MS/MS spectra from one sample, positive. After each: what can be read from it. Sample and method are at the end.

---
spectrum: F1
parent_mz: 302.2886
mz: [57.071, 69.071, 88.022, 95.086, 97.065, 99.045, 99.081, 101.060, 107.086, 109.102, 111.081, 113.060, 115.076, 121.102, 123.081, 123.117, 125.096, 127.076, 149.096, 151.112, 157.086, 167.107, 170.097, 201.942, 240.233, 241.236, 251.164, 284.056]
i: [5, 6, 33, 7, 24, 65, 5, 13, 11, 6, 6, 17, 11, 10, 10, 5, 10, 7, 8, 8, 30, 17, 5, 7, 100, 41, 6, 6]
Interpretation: Ion C17H37N2O2+, likely [M+H]+ of C17H36N2O2; structure open. The selected precursor is its M+1 isotope peak. RT = 19.9 min

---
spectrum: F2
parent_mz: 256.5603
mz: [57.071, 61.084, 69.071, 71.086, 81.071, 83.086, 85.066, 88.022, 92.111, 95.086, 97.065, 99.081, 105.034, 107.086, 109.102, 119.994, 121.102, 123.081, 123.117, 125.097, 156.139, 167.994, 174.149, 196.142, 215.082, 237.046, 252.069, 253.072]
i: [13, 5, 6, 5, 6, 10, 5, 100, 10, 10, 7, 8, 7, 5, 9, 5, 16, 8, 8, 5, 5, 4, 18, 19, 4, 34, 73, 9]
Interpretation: Formula: undetermined. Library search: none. RT = 19.9 min

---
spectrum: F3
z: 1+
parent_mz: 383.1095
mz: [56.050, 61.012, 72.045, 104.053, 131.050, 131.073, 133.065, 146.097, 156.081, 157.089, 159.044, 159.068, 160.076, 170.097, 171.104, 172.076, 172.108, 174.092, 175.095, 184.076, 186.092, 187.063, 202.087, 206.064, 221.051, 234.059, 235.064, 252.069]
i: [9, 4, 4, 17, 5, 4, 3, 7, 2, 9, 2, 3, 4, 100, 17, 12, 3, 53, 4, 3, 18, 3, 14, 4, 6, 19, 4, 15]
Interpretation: Tentatively CSCCC(NS(=O)(=O)c1cccc2c(N(C)C)cccc12)C(=O)O (C17H22N2O4S2, [M+H]+). RT = 19.9 min.
Ranked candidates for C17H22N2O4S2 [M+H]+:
  0.59 CSCCC(NS(=O)(=O)c1cccc2c(N(C)C)cccc12)C(=O)O
  0.41 none of these

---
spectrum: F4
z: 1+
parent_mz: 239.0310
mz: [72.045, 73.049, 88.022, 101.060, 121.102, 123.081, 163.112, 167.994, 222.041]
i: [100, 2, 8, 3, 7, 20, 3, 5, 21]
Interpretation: Ion C10H11N2OS2+, likely [M+H]+ of C10H10N2OS2; structure open. RT = 19.9 min.
Ranked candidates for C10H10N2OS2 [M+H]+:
  0.36 S-(1,3-benzothiazol-2-yl) N,N-dimethylcarbamothioate, CN(C)C(=O)Sc1nc2ccccc2s1
  0.64 none of these

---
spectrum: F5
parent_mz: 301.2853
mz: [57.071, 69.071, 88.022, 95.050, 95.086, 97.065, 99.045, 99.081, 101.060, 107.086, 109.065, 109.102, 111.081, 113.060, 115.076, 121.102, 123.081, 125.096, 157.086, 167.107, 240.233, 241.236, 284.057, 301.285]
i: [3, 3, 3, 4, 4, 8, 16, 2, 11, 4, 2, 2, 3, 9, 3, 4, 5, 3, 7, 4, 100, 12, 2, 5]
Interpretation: Ion C17H37N2O2+, likely [M+H]+ of C17H36N2O2; structure open. RT = 19.9 min.
Ranked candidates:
  0.30 lauramidopropyl dimethylamine oxide, CCCCCCCCCCCC(=O)NCCC[N+](C)(C)[O-] as [M+H]+
  0.07 3-(dodecanoylamino)propyl-hydroxy-dimethylazanium, CCCCCCCCCCCC(=O)NCCC[N+](C)(C)O as [M]+
  0.63 none of these

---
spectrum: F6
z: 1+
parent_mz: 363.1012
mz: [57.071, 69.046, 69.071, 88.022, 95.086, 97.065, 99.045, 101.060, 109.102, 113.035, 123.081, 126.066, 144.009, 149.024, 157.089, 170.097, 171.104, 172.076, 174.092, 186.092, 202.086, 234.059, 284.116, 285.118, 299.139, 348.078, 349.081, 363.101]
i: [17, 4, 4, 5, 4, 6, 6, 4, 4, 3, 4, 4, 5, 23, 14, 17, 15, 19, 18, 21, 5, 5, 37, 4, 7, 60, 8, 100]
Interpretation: Ion formula probably C17H19N2O5S+. RT = 19.9 min.
Ranked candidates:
  0.06 CN(C)c1cccc2c(S(=O)(=O)N3C(=O)CCC3C(=O)O)cccc12 as [M+H]+ (in silico)
  0.05 CN(C)c1cccc2c(S(=O)(=O)NC(CCC(=O)O)C(=O)O)cccc12 as [M+H-H2O]+
  0.89 none of these

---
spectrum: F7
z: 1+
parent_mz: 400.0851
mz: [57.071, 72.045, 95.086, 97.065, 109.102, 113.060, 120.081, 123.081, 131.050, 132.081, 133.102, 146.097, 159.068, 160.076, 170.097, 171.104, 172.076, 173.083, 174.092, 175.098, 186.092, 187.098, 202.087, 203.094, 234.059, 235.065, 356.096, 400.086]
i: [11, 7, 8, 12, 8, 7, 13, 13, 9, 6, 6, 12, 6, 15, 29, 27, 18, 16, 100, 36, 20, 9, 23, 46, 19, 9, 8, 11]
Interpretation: Small ions: 146.097 C10H12N+, 123.081 C8H11O+, 120.081 C8H10N+, 97.065 C6H9O+, 57.071 C4H9+. Formula: undetermined. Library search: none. RT = 19.9 min

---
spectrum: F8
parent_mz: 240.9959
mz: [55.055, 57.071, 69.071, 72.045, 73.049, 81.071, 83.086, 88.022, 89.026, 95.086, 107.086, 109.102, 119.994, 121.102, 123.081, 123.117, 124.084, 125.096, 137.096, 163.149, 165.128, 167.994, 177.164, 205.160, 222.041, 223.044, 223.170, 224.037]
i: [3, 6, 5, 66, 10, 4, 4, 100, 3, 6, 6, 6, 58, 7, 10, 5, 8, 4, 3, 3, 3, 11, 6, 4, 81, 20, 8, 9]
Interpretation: Formula: undetermined. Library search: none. RT = 19.9 min

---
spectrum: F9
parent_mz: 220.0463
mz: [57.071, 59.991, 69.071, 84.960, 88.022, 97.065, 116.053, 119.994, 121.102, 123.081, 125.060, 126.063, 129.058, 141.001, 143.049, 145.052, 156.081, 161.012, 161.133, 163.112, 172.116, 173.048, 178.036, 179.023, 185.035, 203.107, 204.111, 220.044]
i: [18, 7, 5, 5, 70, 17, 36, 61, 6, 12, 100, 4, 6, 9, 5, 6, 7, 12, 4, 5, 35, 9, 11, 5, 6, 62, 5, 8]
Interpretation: Neutral losses: C2H2O to 178.036. Ion formula probably C8H14NO2S2+. RT = 19.9 min

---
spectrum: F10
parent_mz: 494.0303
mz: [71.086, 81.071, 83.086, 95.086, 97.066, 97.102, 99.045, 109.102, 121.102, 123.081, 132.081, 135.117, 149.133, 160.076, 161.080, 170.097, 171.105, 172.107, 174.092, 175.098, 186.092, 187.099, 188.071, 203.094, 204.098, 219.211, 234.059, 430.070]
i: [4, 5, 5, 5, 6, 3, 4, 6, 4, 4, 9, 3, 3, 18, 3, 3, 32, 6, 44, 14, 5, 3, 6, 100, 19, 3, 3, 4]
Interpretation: Small ions: 132.081 C9H10N+, 109.102 C8H13+, 97.066 C6H9O+, 95.086 C7H11+. Candidate ion formulas, none certain: C17H17N3NaO9S2+ (96% of fragment height). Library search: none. RT = 19.9 min

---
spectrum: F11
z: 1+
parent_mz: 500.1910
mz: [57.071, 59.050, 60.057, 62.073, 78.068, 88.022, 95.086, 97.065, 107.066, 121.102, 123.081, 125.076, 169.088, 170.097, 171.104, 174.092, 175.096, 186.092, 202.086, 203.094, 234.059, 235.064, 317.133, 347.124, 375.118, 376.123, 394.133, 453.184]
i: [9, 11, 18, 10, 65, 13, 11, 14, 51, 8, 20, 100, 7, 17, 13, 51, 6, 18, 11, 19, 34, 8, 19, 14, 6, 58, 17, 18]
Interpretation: Small ions: 123.081 C8H11O+, 97.065 C6H9O+, 95.086 C7H11+, 59.050 C3H7O+, 57.071 C4H9+. Formula: undetermined. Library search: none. RT = 19.9 min

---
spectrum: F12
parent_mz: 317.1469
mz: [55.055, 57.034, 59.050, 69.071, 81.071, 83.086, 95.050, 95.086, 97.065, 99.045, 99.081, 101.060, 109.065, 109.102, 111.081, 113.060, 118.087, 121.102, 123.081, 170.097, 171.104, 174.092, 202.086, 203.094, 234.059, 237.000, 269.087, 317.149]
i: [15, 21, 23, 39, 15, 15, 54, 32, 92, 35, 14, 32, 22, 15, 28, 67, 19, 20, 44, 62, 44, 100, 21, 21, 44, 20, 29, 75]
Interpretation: Small ions: 123.081 C8H11O+, 113.060 C6H9O2+, 97.065 C6H9O+, 95.050 C6H7O+, 69.071 C5H9+. Formula: undetermined. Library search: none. RT = 19.9 min

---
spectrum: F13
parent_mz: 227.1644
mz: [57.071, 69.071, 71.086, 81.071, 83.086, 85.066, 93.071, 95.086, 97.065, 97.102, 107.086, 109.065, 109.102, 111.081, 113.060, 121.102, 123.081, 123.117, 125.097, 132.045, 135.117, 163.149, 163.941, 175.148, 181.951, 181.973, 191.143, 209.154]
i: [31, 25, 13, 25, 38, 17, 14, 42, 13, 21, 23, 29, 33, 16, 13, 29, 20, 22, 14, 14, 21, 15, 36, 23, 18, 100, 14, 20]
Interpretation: Neutral losses: H2O to 209.154, 2 H2O to 191.143, CH2O2 + H2O to 163.149. Ion C13H23O3+, likely [M+H]+ of C13H22O3; structure open. RT = 19.9 min

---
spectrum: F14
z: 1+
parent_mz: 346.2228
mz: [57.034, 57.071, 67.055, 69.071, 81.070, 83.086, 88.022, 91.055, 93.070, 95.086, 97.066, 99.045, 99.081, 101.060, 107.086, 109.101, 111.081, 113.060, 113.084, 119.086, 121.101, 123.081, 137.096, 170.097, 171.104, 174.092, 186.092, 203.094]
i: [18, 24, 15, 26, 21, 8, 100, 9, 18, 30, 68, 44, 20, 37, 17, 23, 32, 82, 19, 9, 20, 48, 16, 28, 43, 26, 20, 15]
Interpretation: Ion formula probably C17H32NO6+. RT = 19.9 min

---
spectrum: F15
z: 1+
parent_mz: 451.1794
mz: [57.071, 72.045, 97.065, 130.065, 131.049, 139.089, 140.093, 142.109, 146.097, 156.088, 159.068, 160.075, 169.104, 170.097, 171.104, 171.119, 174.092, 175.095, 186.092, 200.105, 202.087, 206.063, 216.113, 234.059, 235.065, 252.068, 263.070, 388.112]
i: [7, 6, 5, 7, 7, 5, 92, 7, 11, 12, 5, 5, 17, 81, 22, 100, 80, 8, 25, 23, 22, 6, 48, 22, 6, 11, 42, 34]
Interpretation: Small ions: 146.097 C10H12N+, 130.065 C9H8N+, 97.065 C6H9O+, 72.045 C3H6NO+, 57.071 C4H9+. Formula: undetermined. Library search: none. RT = 19.9 min

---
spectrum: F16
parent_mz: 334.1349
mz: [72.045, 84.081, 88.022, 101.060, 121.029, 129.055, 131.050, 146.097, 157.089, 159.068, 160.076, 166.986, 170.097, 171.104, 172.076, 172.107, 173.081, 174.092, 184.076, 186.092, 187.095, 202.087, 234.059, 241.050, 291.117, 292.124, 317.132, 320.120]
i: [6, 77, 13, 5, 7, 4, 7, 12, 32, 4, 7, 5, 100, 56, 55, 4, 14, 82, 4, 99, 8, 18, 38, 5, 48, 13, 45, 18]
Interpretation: Probably not a sample metabolite as such: calcium adduct ion, CaC11H26N4O3S+. RT = 19.9 min

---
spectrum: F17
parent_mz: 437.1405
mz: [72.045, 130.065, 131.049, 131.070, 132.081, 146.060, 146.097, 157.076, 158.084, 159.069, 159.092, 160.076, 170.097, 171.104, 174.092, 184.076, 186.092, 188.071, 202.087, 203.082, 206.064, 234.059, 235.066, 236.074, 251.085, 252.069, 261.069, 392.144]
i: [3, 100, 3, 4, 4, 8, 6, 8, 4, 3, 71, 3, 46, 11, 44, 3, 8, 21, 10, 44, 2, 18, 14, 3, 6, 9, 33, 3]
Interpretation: Small ions: 159.092 C10H11N2+, 157.076 C10H9N2+, 146.097 C10H12N+, 130.065 C9H8N+. Formula: undetermined. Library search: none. RT = 19.9 min

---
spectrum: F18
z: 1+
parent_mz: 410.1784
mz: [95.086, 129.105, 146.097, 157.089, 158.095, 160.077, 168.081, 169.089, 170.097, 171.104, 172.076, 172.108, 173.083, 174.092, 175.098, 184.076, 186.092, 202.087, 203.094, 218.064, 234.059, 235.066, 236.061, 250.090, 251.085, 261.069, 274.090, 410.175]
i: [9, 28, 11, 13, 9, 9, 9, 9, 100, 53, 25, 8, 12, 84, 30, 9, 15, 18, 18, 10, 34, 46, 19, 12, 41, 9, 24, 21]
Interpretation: Small ions: 173.083 C9H9N4+, 146.097 C10H12N+, 95.086 C7H11+. Formula: undetermined. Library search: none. RT = 19.9 min

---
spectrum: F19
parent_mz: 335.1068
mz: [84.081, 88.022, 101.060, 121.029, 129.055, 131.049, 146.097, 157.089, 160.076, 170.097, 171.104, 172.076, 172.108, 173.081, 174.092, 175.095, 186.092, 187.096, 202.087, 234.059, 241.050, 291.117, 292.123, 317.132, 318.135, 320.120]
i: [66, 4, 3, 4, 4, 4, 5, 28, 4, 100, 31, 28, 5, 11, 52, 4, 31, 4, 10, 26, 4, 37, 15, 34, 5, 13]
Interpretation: Small ions: 146.097 C10H12N+, 84.081 C5H10N+. Candidate ion formulas, none certain: C16H19N2O4S+ (70% of fragment height). The first would be C16H18N2O4S as [M+H]+. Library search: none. RT = 19.9 min

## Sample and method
Source given for the study: environmental samples
Sample: method: amino acid targeted analysis; material: fracking fluid
Title: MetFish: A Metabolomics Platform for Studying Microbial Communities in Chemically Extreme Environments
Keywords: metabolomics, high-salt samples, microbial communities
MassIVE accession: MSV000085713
